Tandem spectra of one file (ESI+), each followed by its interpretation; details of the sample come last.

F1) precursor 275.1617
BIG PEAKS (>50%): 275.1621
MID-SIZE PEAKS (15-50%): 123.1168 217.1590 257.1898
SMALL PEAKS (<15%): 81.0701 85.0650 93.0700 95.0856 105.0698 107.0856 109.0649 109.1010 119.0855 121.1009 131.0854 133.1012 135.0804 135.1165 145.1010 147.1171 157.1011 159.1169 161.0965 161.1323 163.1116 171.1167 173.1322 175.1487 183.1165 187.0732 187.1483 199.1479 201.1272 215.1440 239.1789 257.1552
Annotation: Ion C15H24NaO3+, likely [M+Na]+ of C15H24O3; structure open. This ion alone may not settle the call. Retention 10.0 min.
Peaks:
m/z 81.0701 C6H9+ (C9H15NaO3 lost)
m/z 85.0650 C5H9O+ (C10H15NaO2 lost)
m/z 93.0700 C7H9+ (C8H15NaO3 lost)
m/z 95.0856 C7H11+ (C8H13NaO3 lost)
m/z 105.0698 C8H9+ (C7H15NaO3 lost)
m/z 107.0856 C8H11+ (C7H13NaO3 lost)
m/z 109.0649 C7H9O+ (C8H15NaO2 lost)
m/z 109.1010 C8H13+ (C7H11NaO3 lost)
m/z 119.0855 C9H11+ (C6H13NaO3 lost)
m/z 121.1009 C9H13+ (C6H11NaO3 lost)
m/z 123.1168 C9H15+ (C6H9NaO3 lost)
m/z 131.0854 C10H11+ (C5H13NaO3 lost)
m/z 133.1012 C10H13+ (C5H11NaO3 lost)
m/z 135.0804 C9H11O+ (C6H13NaO2 lost)
m/z 135.1165 C10H15+ (C5H9NaO3 lost)
m/z 145.1010 C11H13+ (C4H11NaO3 lost)
m/z 147.1171 C11H15+ (C4H9NaO3 lost)
m/z 157.1011 C12H13+ (C3H11NaO3 lost)
m/z 159.1169 C12H15+ (C3H9NaO3 lost)
m/z 161.0965 C11H13O+ (C4H11NaO2 lost)
m/z 161.1323 C12H17+ (C3H7NaO3 lost)
m/z 163.1116 C11H15O+ (C4H9NaO2 lost)
m/z 171.1167 C13H15+ (C2H9NaO3 lost)
m/z 173.1322 C13H17+ (C2H7NaO3 lost)
m/z 175.1487 C13H19+ (C2H5NaO3 lost)
m/z 183.1165 C14H15+ (CH9NaO3 lost)
m/z 187.0732 C10H12NaO2+ (C5H12O lost)
m/z 187.1483 C14H19+ (CH5NaO3 lost)
m/z 199.1479 C15H19+ (H5NaO3 lost)
m/z 201.1272 C14H17O+ (CH7NaO2 lost)
m/z 217.1590 C15H21O+ (H3NaO2 lost)
m/z 275.1621 precursor

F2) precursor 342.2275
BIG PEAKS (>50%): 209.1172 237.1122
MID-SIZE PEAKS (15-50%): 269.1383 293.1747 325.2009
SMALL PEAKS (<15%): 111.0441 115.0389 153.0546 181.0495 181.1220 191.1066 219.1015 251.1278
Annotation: Ion C18H32NO5+, likely [M+NH4]+ of C18H28O5; structure open. Retention 10.1 min.
Peaks:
m/z 209.1172 C12H17O3+ (C6H15NO2 lost)
m/z 269.1383 C14H21O5+ (C4H11N lost)
m/z 293.1747 C17H25O4+ (CH7NO lost)
m/z 325.2009 C18H29O5+ (NH3 lost)

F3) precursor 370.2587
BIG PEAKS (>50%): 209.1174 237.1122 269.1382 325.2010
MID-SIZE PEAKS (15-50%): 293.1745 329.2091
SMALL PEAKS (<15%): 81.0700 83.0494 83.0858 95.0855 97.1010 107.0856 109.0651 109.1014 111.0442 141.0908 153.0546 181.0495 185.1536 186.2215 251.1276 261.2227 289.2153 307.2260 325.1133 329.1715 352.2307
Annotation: Best ion formula, uncertain: C20H36NO5+. Retention 10.1 min.
Peaks:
m/z 83.0858 C6H11+
m/z 95.0855 C7H11+
m/z 185.1536 C11H21O2+ (C9H15NO3 lost)
m/z 186.2215 C12H28N+ (C8H8O5 lost)
m/z 209.1174 C12H17O3+ (C8H19NO2 lost)
m/z 269.1382 C14H21O5+ (C6H15N lost)
m/z 289.2153 C19H29O2+ (CH7NO3 lost)
m/z 293.1745 C17H25O4+ (C3H11NO lost)
m/z 307.2260 C19H31O3+ (CH5NO2 lost)
m/z 325.2010 C18H29O5+ (C2H7N lost)

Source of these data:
Source given for the study: environmental samples
Mass spectrometer: Q Exactive
Preparation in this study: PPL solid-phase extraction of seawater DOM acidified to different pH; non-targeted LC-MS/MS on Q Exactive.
Material: seawater dissolved organic matter
Treatment: sample pH 4 before extraction
Setting: coastal pier, seawater
Extract: PPL solid-phase extraction at pH 4
Project: Non-targted LC-MS/MS of SIO Pier DOM samples pH-opti
